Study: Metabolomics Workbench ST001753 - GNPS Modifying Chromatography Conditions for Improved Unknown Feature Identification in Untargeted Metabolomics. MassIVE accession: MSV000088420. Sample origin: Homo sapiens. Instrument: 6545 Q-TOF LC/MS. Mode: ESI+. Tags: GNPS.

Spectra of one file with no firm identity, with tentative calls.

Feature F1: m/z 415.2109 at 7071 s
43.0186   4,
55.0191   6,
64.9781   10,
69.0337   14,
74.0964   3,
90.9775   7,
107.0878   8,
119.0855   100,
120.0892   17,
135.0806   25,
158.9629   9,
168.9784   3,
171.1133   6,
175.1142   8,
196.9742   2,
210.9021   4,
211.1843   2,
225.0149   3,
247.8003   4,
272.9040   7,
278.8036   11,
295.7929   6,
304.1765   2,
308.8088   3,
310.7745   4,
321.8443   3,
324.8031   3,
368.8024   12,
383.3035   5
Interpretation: C24H31O6+; most likely C24H30O6 as [M+H]+. No structure assigned.
Peak formulas, by exact mass: m/z 135.0806 C9H11O+; m/z 119.0855 C9H11+; m/z 69.0337 C4H5O+

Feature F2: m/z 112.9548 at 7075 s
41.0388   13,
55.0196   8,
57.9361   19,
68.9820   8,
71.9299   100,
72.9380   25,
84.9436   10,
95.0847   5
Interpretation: Likely inorganic or metal-containing ion.

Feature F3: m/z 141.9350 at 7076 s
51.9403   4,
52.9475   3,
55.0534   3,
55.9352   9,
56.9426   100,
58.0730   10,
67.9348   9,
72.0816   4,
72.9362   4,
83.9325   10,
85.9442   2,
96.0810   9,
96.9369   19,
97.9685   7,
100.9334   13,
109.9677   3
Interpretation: Likely inorganic or metal-containing ion.

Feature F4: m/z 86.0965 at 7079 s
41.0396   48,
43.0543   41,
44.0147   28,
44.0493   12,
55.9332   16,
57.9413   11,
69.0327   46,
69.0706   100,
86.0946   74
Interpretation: Precursor loses NH3 to 69.0706, C3H6 to 44.0493, C2H7N to 41.0396. By mass alone: 44.0493 C2H6N+, 43.0543 C3H7+. No confident formula. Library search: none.

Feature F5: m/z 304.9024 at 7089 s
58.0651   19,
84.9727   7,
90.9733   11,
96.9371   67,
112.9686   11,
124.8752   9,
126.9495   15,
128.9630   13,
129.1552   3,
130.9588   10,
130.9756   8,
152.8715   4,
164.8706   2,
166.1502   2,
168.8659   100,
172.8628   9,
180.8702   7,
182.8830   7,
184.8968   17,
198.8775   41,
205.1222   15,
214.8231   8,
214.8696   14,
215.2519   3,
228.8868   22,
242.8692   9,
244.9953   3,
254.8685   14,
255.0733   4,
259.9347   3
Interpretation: Likely inorganic or metal-containing ion.

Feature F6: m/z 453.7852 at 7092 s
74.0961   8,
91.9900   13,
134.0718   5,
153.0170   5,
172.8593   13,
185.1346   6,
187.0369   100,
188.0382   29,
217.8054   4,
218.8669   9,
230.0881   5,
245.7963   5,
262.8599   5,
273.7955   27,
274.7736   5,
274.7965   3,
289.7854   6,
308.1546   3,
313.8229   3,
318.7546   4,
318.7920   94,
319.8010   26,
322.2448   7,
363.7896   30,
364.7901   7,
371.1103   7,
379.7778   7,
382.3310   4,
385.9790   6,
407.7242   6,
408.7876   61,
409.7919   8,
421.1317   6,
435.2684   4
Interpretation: Likely inorganic or metal-containing ion.

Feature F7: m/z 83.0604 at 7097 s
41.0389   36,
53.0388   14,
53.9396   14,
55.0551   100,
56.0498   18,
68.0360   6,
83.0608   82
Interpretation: Ion formula probably C4H7N2+. This spectrum alone may not be enough to confirm it.

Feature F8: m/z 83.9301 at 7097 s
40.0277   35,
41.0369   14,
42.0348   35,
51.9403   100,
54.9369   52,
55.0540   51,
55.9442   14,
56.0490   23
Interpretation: No confident formula. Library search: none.

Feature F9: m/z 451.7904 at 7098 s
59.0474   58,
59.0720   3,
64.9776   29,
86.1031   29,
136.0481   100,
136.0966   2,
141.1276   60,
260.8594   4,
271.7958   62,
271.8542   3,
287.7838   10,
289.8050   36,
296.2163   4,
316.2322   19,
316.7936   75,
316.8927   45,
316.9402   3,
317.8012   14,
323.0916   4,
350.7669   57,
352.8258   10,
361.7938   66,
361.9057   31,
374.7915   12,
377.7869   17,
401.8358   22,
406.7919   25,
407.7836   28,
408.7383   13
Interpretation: Likely inorganic or metal-containing ion.

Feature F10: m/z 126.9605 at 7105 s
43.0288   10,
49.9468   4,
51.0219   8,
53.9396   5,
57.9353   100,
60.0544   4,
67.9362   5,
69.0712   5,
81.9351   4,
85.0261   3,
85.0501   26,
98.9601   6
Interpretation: Likely inorganic or metal-containing ion.

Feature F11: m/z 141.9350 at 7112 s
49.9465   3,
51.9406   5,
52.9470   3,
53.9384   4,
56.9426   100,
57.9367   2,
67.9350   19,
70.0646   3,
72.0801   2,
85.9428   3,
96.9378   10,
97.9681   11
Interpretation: Likely inorganic or metal-containing ion.

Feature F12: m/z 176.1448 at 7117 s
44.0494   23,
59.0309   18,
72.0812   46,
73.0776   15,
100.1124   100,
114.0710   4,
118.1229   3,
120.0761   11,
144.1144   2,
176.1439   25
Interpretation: By mass alone: 44.0494 C2H6N+. No confident formula. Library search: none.

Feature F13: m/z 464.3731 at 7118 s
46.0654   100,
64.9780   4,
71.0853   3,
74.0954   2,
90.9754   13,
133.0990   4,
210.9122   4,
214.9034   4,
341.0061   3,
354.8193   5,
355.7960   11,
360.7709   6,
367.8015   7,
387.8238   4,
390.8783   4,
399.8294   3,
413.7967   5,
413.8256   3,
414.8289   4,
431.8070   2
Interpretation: Ion formula probably C28H50NO4+.
Peak formulas, by exact mass: m/z 46.0654 C2H8N+

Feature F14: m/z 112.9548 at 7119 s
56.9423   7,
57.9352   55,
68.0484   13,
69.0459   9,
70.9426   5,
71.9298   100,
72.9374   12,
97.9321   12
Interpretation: Likely inorganic or metal-containing ion.

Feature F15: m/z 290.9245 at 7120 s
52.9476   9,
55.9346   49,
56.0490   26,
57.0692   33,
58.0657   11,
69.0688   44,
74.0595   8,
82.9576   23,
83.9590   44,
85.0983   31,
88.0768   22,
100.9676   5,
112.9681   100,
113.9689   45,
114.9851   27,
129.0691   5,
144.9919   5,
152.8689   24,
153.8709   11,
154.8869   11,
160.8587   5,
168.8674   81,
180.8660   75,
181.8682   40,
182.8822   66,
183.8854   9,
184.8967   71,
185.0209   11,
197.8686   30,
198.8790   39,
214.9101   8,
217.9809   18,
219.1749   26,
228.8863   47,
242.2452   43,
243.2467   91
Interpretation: Likely inorganic or metal-containing ion.

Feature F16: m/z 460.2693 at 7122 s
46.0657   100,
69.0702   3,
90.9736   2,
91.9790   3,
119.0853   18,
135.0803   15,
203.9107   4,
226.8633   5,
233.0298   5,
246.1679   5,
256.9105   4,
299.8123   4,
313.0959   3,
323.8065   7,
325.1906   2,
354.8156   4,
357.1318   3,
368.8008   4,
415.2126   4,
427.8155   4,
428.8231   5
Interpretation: Ion formula probably C26H38NO6+.
Peak formulas, by exact mass: m/z 135.0803 C9H11O+; m/z 119.0853 C9H11+; m/z 46.0657 C2H8N+
